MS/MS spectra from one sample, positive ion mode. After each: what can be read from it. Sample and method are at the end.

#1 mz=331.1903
81.070	14	C6H9+
95.086	13	C7H11+
107.086	9	C8H11+
109.101	11	C8H13+
114.128	34
121.101	9
135.117	11	C10H15+
147.117	12	C11H15+
161.133	11	C12H17+
173.096	11	C12H13O+
209.133	13	C16H17+
211.112	43	C15H15O+
249.165	10	C19H21+ (CH6O4 lost)
267.174	100	C19H23O+ (CH2O2 + H2O lost)
268.177	25
285.185	41	C19H25O2+ (CH2O2 lost)
313.179	9	C20H25O3+ (H2O lost)
331.192	13	precursor
Call: Likely formula C20H26O4 ([M+H]+, ion C20H27O4+). Confidence 0.83. RT 3.4 min.
Chance of each structure for C20H26O4 [M+H]+: 15-Hydroxy-7-oxodehydroabietic acid, CC(C)(O)c1ccc2c(c1)C(=O)CC1C(C)(C(=O)O)CCCC21C: 17%; C=C1C(=O)C23CCC4C(C)(C(=O)O)CCCC4(C)C2=CCC1(O)C3: 9%; C=C(CO)c1ccc2c(c1)C(O)CC1C(C)(C(=O)O)CCCC21C: 7%; C=C1C(=O)C23CC1CC=C2C1(C)CCCC(C)(C(=O)O)C1C(O)C3: 4%; not listed: 63%

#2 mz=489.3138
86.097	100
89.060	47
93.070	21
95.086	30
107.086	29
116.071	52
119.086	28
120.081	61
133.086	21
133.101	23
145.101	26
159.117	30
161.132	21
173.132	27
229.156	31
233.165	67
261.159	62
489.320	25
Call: Fragments with one fitting formula: 173.132 C13H17+, 161.132 C12H17+, 159.117 C12H15+, 145.101 C11H13+, 120.081 C8H10N+, 119.086 C9H11+, 116.071 C5H10NO2+, 107.086 C8H11+, 95.086 C7H11+, 93.070 C7H9+, 89.060 C4H9O2+, 86.097 C5H12N+. No confident formula. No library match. RT 3.3 min.

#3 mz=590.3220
70.065	6	C4H8N+
72.081	9	C4H10N+
86.097	9	C5H12N+
107.049	12	C7H7O+
122.027	31
149.060	8	C9H9O2+
206.118	100	C12H16NO2+
207.120	9
220.133	7	C13H18NO2+
277.191	43
278.194	6
299.174	9	C14H29NaO3P+
343.165	32
424.259	43
425.256	11
442.270	15
443.273	4
590.318	11	precursor
Call: Best ion formula, uncertain: C30H50NNaO7P+. The call may need more than this one scan. Confidence 0.52. RT 3.3 min.

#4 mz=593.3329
126.091	2
164.071	2
180.102	1
271.144	3
285.159	6	C17H21N2O2+
286.163	1
301.154	1
325.154	1
343.165	40	C19H23N2O4+
344.173	100	C19H24N2O4+•
345.176	20
468.249	11	C26H34N3O5+
469.255	8	C28H37O6+
470.261	2
593.333	20	precursor
Call: Likely formula C33H44N4O6 ([M+H]+, ion C33H45N4O6+). Class: Tetrapyrroles and derivatives. Confidence 0.74. RT 3.2 min.
Chance of each structure for C33H44N4O6 [M+H]+: CCC1=C(C)C(Cc2[nH]c(C=C3N=C(CC4NC(=O)C(C)C4CC)C(C)=C3CCC(=O)O)c(CCC(=O)O)c2C)NC1=O (in silico): 16%; not listed: 84%

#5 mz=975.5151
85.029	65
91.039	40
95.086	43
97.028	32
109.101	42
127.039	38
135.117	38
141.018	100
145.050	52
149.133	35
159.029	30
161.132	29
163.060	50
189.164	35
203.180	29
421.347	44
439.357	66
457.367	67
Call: Fragments with one fitting formula: 161.132 C12H17+, 149.133 C11H17+, 135.117 C10H15+, 109.101 C8H13+, 95.086 C7H11+, 91.039 C3H7O3+, 85.029 C4H5O2+. No confident formula. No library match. RT 3.4 min.

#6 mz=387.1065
103.054	21	C8H7+
137.060	48	C8H9O2+
149.060	24	C9H9O2+
150.068	27	C9H10O2+•
173.060	22	C11H9O2+
193.049	69	C10H9O4+
201.054	100	C12H9O3+
228.048	80
233.060	27	C16H9O2+
237.091	23	C16H13O2+
245.044	29	C13H9O5+
265.085	71	C17H13O3+
292.072	22	C18H12O4+•
293.080	64	C18H13O4+ (C2H6O4 lost)
307.096	79	C19H15O4+ (CH4O4 lost)
323.091	48	C19H15O5+ (CH2O2 + H2O lost)
325.107	72	C19H17O5+ (CH2O3 lost)
351.086	84	C20H15O6+ (2 H2O lost)
Call: [M+H]+ of C20H18O8; probably DCA-CC, COc1cc(C2Oc3c(OC)cc(C=CC(=O)O)cc3C2C(=O)O)ccc1O or a near isomer. Confidence 0.78. RT 3.3 min.
Chance of each structure for C20H18O8 [M+H]+: DCA-CC, COc1cc(C2Oc3c(OC)cc(C=CC(=O)O)cc3C2C(=O)O)ccc1O: 33%; COc1cc(C=C(C(=O)O)c2c(C=CC(=O)O)ccc(OC)c2O)ccc1O: 7%; COc1cc(C=C(C(=O)O)C(=Cc2ccc(O)c(OC)c2)C(=O)O)ccc1O: 7%; COc1ccc(C2Oc3c(OC)ccc(C=CC(=O)O)c3C2C(=O)O)cc1O: 4%; not listed: 49%

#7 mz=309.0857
206.084	5
207.091	2
235.087	2
263.081	100	C16H11N2O2+ (CH2O2 lost)
264.084	19
281.092	45	C16H13N2O3+ (CO lost)
282.095	10
309.086	95	precursor
Call: Likely Flazin, O=C(O)c1cc2c([nH]c3ccccc32)c(-c2ccc(CO)o2)n1 (C17H12N2O4, [M+H]+). Confidence 0.75. RT 3.2 min.
Chance of each structure for C17H12N2O4 [M+H]+: Flazin, O=C(O)c1cc2c([nH]c3ccccc32)c(-c2ccc(CO)o2)n1: 75%; not listed: 25%

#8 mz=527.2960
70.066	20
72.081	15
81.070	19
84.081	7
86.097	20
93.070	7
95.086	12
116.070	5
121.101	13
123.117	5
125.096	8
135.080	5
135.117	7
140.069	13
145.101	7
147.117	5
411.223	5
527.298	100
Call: Fragments with one fitting formula: 147.117 C11H15+, 145.101 C11H13+, 135.117 C10H15+, 123.117 C9H15+, 116.070 C5H10NO2+, 95.086 C7H11+, 93.070 C7H9+, 86.097 C5H12N+, 84.081 C5H10N+, 81.070 C6H9+, 72.081 C4H10N+, 70.066 C4H8N+. Tentative formulas, best first: C26H43N2O9+, score 0.13. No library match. RT 3.4 min.

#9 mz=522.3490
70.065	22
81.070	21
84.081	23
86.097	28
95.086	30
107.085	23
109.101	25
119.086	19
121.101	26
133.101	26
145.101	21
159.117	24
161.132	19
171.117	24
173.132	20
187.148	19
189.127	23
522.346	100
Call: Fragments with one fitting formula: 173.132 C13H17+, 171.117 C13H15+, 161.132 C12H17+, 159.117 C12H15+, 145.101 C11H13+, 119.086 C9H11+, 109.101 C8H13+, 107.085 C8H11+, 95.086 C7H11+, 86.097 C5H12N+, 84.081 C5H10N+, 81.070 C6H9+, 70.065 C4H8N+. No confident formula. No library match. RT 3.4 min.

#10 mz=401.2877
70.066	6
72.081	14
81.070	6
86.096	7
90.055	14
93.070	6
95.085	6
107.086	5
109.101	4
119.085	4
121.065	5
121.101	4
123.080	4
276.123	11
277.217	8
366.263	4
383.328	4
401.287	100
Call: Fragments with one fitting formula: 119.085 C9H11+, 109.101 C8H13+, 107.086 C8H11+, 95.085 C7H11+, 93.070 C7H9+, 90.055 C3H8NO2+, 86.096 C5H12N+, 81.070 C6H9+, 72.081 C4H10N+, 70.066 C4H8N+. No confident formula. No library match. RT 3.3 min.

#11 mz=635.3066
70.065	28	C4H8N+
84.081	18	C5H10N+
86.097	36	C5H12N+
120.081	18	C8H10N+
124.076	26	C7H10NO+
166.086	67	C9H12NO2+
297.123	44	C17H17N2O3+
309.123	22	C18H17N2O3+
310.130	21	C15H20NO6+
337.118	100	C19H17N2O4+
338.124	55	C16H20NO7+
339.134	79	C19H19N2O4+
369.145	23	C20H21N2O5+
371.159	37	C20H23N2O5+
462.199	36
478.194	30	C26H28N3O6+
536.235	25
603.280	29	C33H39N4O7+ (CH4O lost)
Call: Likely formula C34H42N4O8 ([M+H]+, ion C34H43N4O8+). Confidence 0.89. RT 3.4 min.
Chance of each structure for C34H42N4O8 [M+H]+: CCC1=C(C)C(Cc2[nH]c(C3c4[nH]c(CC5NC(=O)C(C)=C5CCO)c(C)c4C(=O)C3C(=O)OC)c(CCC(=O)O)c2C)NC1=O (in silico): 12%; not listed: 88%

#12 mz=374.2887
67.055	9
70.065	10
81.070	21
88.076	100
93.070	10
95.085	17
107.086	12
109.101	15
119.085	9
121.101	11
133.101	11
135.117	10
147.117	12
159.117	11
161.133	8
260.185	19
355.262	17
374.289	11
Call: Tentative formulas, best first: C20H40NO5+, score 0.63. If C20H40NO5+: peaks explained: 260.185 C13H26NO4+, 161.133 C12H17+, 159.117 C12H15+, 147.117 C11H15+, 135.117 C10H15+, 119.085 C9H11+, 109.101 C8H13+, 107.086 C8H11+, 95.085 C7H11+, 93.070 C7H9+, 81.070 C6H9+, 67.055 C5H7+. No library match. RT 3.3 min.

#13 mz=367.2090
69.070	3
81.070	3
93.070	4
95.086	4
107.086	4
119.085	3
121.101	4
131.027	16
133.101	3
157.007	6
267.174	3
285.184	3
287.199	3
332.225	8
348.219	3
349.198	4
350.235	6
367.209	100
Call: Neutral losses: H2O to 349.198. Fragments with one fitting formula: 119.085 C9H11+, 107.086 C8H11+, 95.086 C7H11+, 93.070 C7H9+, 81.070 C6H9+, 69.070 C5H9+. No confident formula. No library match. RT 3.4 min.

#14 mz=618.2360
86.097	5	C5H12N+
148.004	100
148.073	5	C7H11NNaO+
190.083	4	C9H13NNaO2+
202.084	8	C10H13NNaO2+
337.252	4
359.235	5
377.244	3
395.256	28
396.259	7
464.270	3
484.249	18
485.254	5
502.259	19
503.262	7
520.270	24	C26H43NNaO6S+ (H2O4S lost)
521.274	8
538.283	5	C26H45NNaO7S+ (SO3 lost)
Call: [M+Na]+ of C26H45NO10S2; a weak lead is 3-Sulfocholyltaurine, CC(CCC(=O)NCCS(=O)(=O)O)C1CCC2C3C(O)CC4CC(OS(=O)(=O)O)CCC4(C)C3CC(O)C12C or something close to it. Class: Steroids and steroid derivatives. Confidence 0.52. RT 3.3 min.
Chance of each structure for C26H45NO10S2 [M+Na]+: 3-Sulfocholyltaurine, CC(CCC(=O)NCCS(=O)(=O)O)C1CCC2C3C(O)CC4CC(OS(=O)(=O)O)CCC4(C)C3CC(O)C12C: 14%; CC(CCC(=O)NCCS(=O)(=O)O)C1CCC2C3C(OS(=O)(=O)O)CC4CC(O)CCC4(C)C3CC(O)C12C: 9%; CC(CCC(=O)NCCS(=O)(=O)O)C1CCC2C3C(OS(=O)(=O)O)C(O)C4CC(O)CCC4(C)C3CCC12C: 7%; not listed: 70%

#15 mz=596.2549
107.086	10	C8H11+
126.022	84	C2H8NO3S+
159.117	12	C12H15+
185.132	8	C14H17+
199.148	16	C15H19+
208.064	25	C7H14NO4S+
209.132	30	C16H17+
213.164	16	C16H21+
227.143	26	C16H19O+
227.179	13	C17H23+
241.195	9	C18H25+
319.242	36	C24H31+
320.245	10
337.252	72	C24H33O+
338.256	18
462.267	100	C22H40NO9+
463.270	33
480.278	9
Call: [M+H]+ of C26H45NO10S2; a weak lead is 3-Sulfocholyltaurine, CC(CCC(=O)NCCS(=O)(=O)O)C1CCC2C3C(O)CC4CC(OS(=O)(=O)O)CCC4(C)C3CC(O)C12C or something close to it. Class: Steroids and steroid derivatives. Confidence 0.52. RT 3.1 min.
Chance of each structure for C26H45NO10S2 [M+H]+: 3-Sulfocholyltaurine, CC(CCC(=O)NCCS(=O)(=O)O)C1CCC2C3C(O)CC4CC(OS(=O)(=O)O)CCC4(C)C3CC(O)C12C: 40%; CC(CCC(=O)NCCS(=O)(=O)O)C1CCC2C3C(OS(=O)(=O)O)CC4CC(O)CCC4(C)C3CC(O)C12C: 13%; CC(CCC(=O)NCCS(=O)(=O)O)C1CCC2C3C(OS(=O)(=O)O)C(O)C4CC(O)CCC4(C)C3CCC12C: 6%; not listed: 41%

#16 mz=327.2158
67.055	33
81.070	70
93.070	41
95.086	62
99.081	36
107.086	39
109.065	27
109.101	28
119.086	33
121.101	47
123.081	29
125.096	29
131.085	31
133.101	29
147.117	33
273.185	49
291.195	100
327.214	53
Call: Neutral losses: 2 H2O to 291.195, 3 H2O to 273.185. Fragments with one fitting formula: 147.117 C11H15+, 131.085 C10H11+, 119.086 C9H11+, 109.101 C8H13+, 107.086 C8H11+, 95.086 C7H11+, 93.070 C7H9+, 81.070 C6H9+, 67.055 C5H7+. No confident formula. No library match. RT 3.1 min.

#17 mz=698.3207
70.065	27	C4H8N+
72.081	10	C4H10N+
84.081	5	C5H10N+
86.096	33	C5H12N+
120.081	10	C8H10N+
129.102	5	C6H13N2O+
180.102	16	C10H14NO2+
225.139	11
283.143	23
284.151	15
301.154	16
325.155	13
408.160	9
450.169	100
451.173	27
573.237	10	C28H37N4O7S+
574.240	11
698.321	20	precursor
Call: Likely formula C35H47N5O8S ([M+H]+, ion C35H48N5O8S+). This scan alone may not settle the call. Confidence 0.79. RT 3.2 min.

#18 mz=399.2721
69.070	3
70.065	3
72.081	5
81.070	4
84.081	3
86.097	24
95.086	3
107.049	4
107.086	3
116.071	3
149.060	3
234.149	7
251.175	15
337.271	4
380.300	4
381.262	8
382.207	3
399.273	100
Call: Neutral losses: H2O to 381.262. Fragments with one fitting formula: 116.071 C5H10NO2+, 107.086 C8H11+, 95.086 C7H11+, 86.097 C5H12N+, 84.081 C5H10N+, 81.070 C6H9+, 72.081 C4H10N+, 70.065 C4H8N+, 69.070 C5H9+. No confident formula. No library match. RT 3.1 min.

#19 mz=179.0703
56.965	1
58.066	10
91.054	8	C7H7+ (C3H4O3 lost)
119.049	36	C8H7O+ (C2H4O2 lost)
120.044	4
120.053	4
121.065	1
137.060	1
147.044	100	C9H7O2+ (CH4O lost)
148.047	11
Call: [M+H]+ of C10H10O3; best candidate, uncertain: Methyl 4-hydroxycinnamate, COC(=O)C=Cc1ccc(O)cc1. Confidence 0.53. RT 3.3 min.
Chance of each structure for C10H10O3 [M+H]+: Methyl 4-hydroxycinnamate, COC(=O)C=Cc1ccc(O)cc1: 53%; methyl (2E)-3-(3-hydroxyphenyl)acrylate, COC(=O)C=Cc1cccc(O)c1: 4%; not listed: 43%

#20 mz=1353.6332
69.034	13	C4H5O+
81.034	11	C5H5O+
85.029	53	C4H5O2+
91.039	10	C3H7O3+
97.028	33	C5H5O2+
109.028	100	C6H5O2+
127.039	96	C6H7O3+
139.039	9	C7H7O3+
141.018	24	C6H5O4+
145.049	22	C6H9O4+
163.060	10	C6H11O5+
169.050	18	C8H9O4+
187.060	54	C8H11O5+
229.071	20	C10H13O6+
247.081	53	C10H15O7+
421.345	13	C30H45O+
439.356	13	C30H47O2+
457.370	9	C30H49O3+
Call: Best ion formula, uncertain: C63H101O31+. Confidence 0.78. RT 3.3 min.

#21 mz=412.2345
67.055	31	C5H7+
70.065	19
71.086	22	C5H11+
81.070	65	C6H9+
95.086	54	C7H11+
97.101	20	C7H13+
99.080	27	C6H11O+
109.101	26	C8H13+
125.096	21	C8H13O+
137.133	20	C10H17+
161.133	20	C12H17+
179.143	19	C12H19O+
189.112	32	C9H17O4+
277.216	58
279.231	100
280.236	22
393.226	19
412.237	35	precursor
Call: Likely formula C18H34O7S ([M+NH4]+, ion C18H38NO7S+). Confidence 0.84. RT 3.3 min.

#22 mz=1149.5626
61.029	9	C2H5O2+
69.034	13	C4H5O+
85.029	67	C4H5O2+
91.039	9	C3H7O3+
95.085	11	C7H11+
97.028	49	C5H5O2+
99.044	9	C5H7O2+
109.028	77	C6H5O2+
109.101	9	C8H13+
127.039	81	C6H7O3+
141.018	38	C6H5O4+
145.049	60	C6H9O4+
163.060	11	C6H11O5+
169.050	13	C8H9O4+
187.060	18	C8H11O5+
205.071	100	C8H13O6+
421.347	15	C30H45O+
439.358	19	C30H47O2+
Call: [M+H]+ of C55H88O25; a weak lead is CC(=O)OC1CC(C)(C)CC2C3=CCC4C5(C)CCC(OC6OC(C(=O)O)C(O)C(OC7OCC(O)C(O)C7OC7OC(CO)C(O)C(O)C7O)C6OC6OC(CO)C(O)C(O)C6O)C(C)(C)C5CCC4(C)C3(C)CC(O)C12CO or something close to it. Confidence 0.51. RT 3.2 min.

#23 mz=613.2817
126.022	39	C2H8NO3S+
159.117	6	C12H15+
199.148	7	C15H19+
208.064	15	C7H14NO4S+
209.132	14
213.164	7	C16H21+
227.143	14	C16H19O+
227.178	6	C17H23+
319.242	22
320.245	6
337.252	44
338.255	11
462.267	100	C22H40NO9+
463.270	32
480.278	30
481.281	9
498.288	16	C23H48NO6S2+
516.299	6	C26H46NO7S+ (H3NO3S lost)
Call: [M+NH4]+ of C26H45NO10S2; a weak lead is 3-Sulfocholyltaurine, CC(CCC(=O)NCCS(=O)(=O)O)C1CCC2C3C(O)CC4CC(OS(=O)(=O)O)CCC4(C)C3CC(O)C12C or something close to it. Confidence 0.52. RT 3.1 min.
Chance of each structure for C26H45NO10S2 [M+NH4]+: 3-Sulfocholyltaurine, CC(CCC(=O)NCCS(=O)(=O)O)C1CCC2C3C(O)CC4CC(OS(=O)(=O)O)CCC4(C)C3CC(O)C12C: 28%; CC(CCC(=O)NCCS(=O)(=O)O)C1CCC2C3C(OS(=O)(=O)O)CC4CC(O)CCC4(C)C3CC(O)C12C: 14%; CC(CCC(=O)NCCS(=O)(=O)O)C1CCC2C3C(O)CC4CC(O)CCC4(C)C3CC(OS(=O)(=O)O)C12C (in silico): 3%; not listed: 55%

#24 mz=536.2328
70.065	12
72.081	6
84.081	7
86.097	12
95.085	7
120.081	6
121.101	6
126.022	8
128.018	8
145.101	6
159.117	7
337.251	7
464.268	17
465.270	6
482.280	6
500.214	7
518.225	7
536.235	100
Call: Neutral losses: H2O to 518.225, 2 H2O to 500.214. Fragments with one fitting formula: 159.117 C12H15+, 145.101 C11H13+, 120.081 C8H10N+, 95.085 C7H11+, 86.097 C5H12N+, 84.081 C5H10N+, 72.081 C4H10N+, 70.065 C4H8N+. No confident formula. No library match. RT 3.1 min.

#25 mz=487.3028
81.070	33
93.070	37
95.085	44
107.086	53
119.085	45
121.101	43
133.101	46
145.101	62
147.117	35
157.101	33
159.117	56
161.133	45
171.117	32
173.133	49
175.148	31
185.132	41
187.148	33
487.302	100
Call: Fragments with one fitting formula: 173.133 C13H17+, 171.117 C13H15+, 161.133 C12H17+, 159.117 C12H15+, 157.101 C12H13+, 147.117 C11H15+, 145.101 C11H13+, 119.085 C9H11+, 107.086 C8H11+, 95.085 C7H11+, 93.070 C7H9+, 81.070 C6H9+. No confident formula. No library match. RT 3.4 min.

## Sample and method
Organism or sample type: Mus musculus
Acquired on: Q Exactive
Study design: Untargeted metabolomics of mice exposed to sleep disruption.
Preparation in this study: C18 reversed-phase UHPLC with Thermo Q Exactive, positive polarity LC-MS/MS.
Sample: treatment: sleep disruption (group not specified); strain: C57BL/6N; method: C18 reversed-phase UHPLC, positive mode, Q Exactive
Dataset: ONR MouseStudy
Keywords: Sleep disruption
